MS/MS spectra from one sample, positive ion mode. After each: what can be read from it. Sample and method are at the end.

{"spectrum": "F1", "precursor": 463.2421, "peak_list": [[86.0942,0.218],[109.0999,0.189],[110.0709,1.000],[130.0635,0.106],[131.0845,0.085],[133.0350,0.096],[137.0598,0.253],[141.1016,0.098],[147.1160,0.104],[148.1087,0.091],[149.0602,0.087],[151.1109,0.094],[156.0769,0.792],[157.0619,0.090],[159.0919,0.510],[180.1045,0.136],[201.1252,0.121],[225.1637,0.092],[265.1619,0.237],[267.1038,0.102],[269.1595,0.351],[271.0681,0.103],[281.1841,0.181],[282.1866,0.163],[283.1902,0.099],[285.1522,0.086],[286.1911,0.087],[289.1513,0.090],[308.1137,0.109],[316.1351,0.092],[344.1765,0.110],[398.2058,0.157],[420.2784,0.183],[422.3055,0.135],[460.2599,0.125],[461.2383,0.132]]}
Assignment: By mass alone: 147.1160 C11H15+, 137.0598 C8H9O2+, 131.0845 C10H11+, 109.0999 C8H13+. Eluted at 234 s.

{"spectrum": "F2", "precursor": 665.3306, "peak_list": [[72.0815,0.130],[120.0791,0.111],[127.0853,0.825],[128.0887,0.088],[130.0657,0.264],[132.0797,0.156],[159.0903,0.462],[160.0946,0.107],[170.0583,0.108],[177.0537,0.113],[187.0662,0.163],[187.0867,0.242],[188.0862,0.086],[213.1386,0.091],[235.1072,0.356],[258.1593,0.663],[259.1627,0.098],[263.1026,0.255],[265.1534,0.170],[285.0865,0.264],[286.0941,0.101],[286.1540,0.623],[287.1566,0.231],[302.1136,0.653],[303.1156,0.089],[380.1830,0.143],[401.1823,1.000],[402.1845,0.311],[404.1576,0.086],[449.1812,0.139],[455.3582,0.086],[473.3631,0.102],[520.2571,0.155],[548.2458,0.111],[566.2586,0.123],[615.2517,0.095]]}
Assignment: By mass alone: 159.0903 C10H11N2+, 132.0797 C9H10N+. Commonly read as 159.0903 (tryptophan immonium), though other structures fit. Eluted at 237 s.

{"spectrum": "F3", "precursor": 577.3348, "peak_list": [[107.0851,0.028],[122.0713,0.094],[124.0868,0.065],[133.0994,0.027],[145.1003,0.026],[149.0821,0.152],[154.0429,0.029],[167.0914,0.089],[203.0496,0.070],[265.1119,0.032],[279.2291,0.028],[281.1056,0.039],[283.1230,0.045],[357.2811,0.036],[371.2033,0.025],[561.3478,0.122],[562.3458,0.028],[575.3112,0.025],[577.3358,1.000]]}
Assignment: Ion formula C30H50NaO9+; adduct and structure open. This ion alone may not settle the call. Eluted at 286 s.

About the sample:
Organism: Mus musculus
MS platform: maXis
Study design: Fecal metabolomics of mice in a study of how CRTAM modulation affects the balance between gut microbiota and the mucosal immune system, at baseline and during enteric Salmonella infection. Fecal samples were collected from individual mice at several days around infection, alongside extraction blanks.
Run details: method: C18 reverse phase, positive ESI, Bruker maXis Impact; time: day 11; material: feces; sex: male; treatment: Salmonella infection; extract: 50% methanol; health: unhealthy (Salmonella infected)
Title: SEED - Mouse Fecal Samples
